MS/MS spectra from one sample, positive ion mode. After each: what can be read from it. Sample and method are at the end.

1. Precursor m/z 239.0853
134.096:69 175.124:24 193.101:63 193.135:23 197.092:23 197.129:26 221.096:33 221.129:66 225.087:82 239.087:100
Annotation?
Low-mass fragments fit 134.096 C9H12N+. Observed at 1.9 min.

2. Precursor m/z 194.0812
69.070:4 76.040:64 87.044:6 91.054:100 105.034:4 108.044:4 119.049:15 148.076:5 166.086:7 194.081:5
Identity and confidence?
Likely Phenylacetylglycine, O=C(O)CNC(=O)Cc1ccccc1 (C10H11NO3, [M+H]+). (p = 0.88). Observed at 1.8 min.
Candidates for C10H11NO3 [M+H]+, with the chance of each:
Phenylacetylglycine, O=C(O)CNC(=O)Cc1ccccc1 (0.88)
other (0.12)
Peaks:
69.070 = C5H9+ (loss of C5H3NO3)
76.040 = C2H6NO2+ (loss of C8H6O)
87.044 = C4H7O2+ (loss of C6H5NO)
91.054 = C7H7+ benzyl/tropylium
105.034 = C7H5O+ (loss of C3H7NO2)
108.044 = C6H6NO+ (loss of C4H6O2)
119.049 = C8H7O+ from *C(=O)Cc1ccccc1
148.076 = C9H10NO+ (loss of CH2O2)
166.086 = C9H12NO2+ (loss of CO)
194.081 = C10H12NO3+ (precursor)

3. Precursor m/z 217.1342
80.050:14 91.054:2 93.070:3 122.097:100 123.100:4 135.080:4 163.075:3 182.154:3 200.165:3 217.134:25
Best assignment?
C13H17N2O+; most likely C13H16N2O as [M+H]+. No structure assigned. (p = 0.81). Observed at 2.0 min.
Peaks:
80.050 = C5H6N+ (loss of C8H11NO)
122.097 = C8H12N+ (loss of C5H5NO)
217.134 = C13H17N2O+ (precursor)

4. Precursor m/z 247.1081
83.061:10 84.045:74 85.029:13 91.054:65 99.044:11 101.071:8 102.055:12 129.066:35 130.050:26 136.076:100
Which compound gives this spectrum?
Likely Phenylacetylglutamine, NC(=O)CCC(NC(=O)Cc1ccccc1)C(=O)O (C13H16N2O4, [M+H-H2O]+). (p = 0.89). Observed at 1.9 min.
Candidates, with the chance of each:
Phenylacetylglutamine, NC(=O)CCC(NC(=O)Cc1ccccc1)C(=O)O as [M+H-H2O]+ (0.89)
Antineoplaston A10, O=C1CCC(NC(=O)Cc2ccccc2)C(=O)N1 as [M+H]+ (0.07)
other (0.04)
Peaks:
83.061 = C4H7N2+ (loss of C9H8O3)
84.045 = C4H6NO+ (loss of C9H9NO2)
85.029 = C4H5O2+ (loss of C9H10N2O)
91.054 = C7H7+ benzyl/tropylium
99.044 = C5H7O2+ (loss of C8H8N2O)
101.071 = C4H9N2O+ (loss of C9H6O2)
102.055 = C4H8NO2+ (loss of C9H7NO)
129.066 = C5H9N2O2+ (loss of C8H6O)
130.050 = C5H8NO3+ from *C(CCC(N)=O)C(=O)O
136.076 = C8H10NO+ from *NC(=O)Cc1ccccc1

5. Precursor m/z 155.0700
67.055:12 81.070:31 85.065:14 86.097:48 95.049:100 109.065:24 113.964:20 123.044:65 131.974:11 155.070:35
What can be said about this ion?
Mass differences fit CH4O to 123.044, CH2O2 to 109.065, C2H4O2 to 95.049, C2H2O3 to 81.070. Low-mass fragments fit 85.065 C5H9O+, 81.070 C6H9+, 67.055 C5H7+. Observed at 1.9 min.

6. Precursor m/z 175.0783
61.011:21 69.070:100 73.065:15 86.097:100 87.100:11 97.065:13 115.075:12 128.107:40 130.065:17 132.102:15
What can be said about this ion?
Low-mass fragments fit 73.065 C4H9O+, 69.070 C5H9+. Observed at 1.9 min.

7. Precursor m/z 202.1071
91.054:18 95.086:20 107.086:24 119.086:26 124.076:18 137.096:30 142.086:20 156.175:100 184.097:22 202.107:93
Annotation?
Composition C9H16NO4+; not identified further. A better scan would help confirm this. (p = 0.98). Observed at 1.9 min.
Candidates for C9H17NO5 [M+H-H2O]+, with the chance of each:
pantothenic acid, CC(C)(CO)C(O)C(=O)NCCC(=O)O (0.14)
other (0.86)
Peaks:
91.054 = C7H7+ (loss of C2H9NO4)
95.086 = C7H11+ (loss of C2H5NO4)
107.086 = C8H11+ (loss of CH5NO4)
124.076 = C7H10NO+ (loss of C2H6O3)
142.086 = C7H12NO2+ (loss of C2H4O2)
184.097 = C9H14NO3+ (loss of H2O)
202.107 = C9H16NO4+ (precursor)

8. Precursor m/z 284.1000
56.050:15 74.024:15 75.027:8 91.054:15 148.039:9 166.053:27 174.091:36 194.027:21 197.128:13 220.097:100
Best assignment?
Low-mass fragments fit 91.054 C7H7+, 74.024 C2H4NO2+, 56.050 C3H6N+. Observed at 1.9 min.

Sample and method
Organism: Homo sapiens
Instrument: Q Exactive
Study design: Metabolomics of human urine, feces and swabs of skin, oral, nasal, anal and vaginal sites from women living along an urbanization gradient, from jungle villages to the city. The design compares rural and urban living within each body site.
This injection: extract: methanol; material: urine; clinical group: healthy; method: C18 positive ESI, Q Exactive
Title: Amerindians UrbanizationGradient
Keywords: feces, urine, skin, urban
Repository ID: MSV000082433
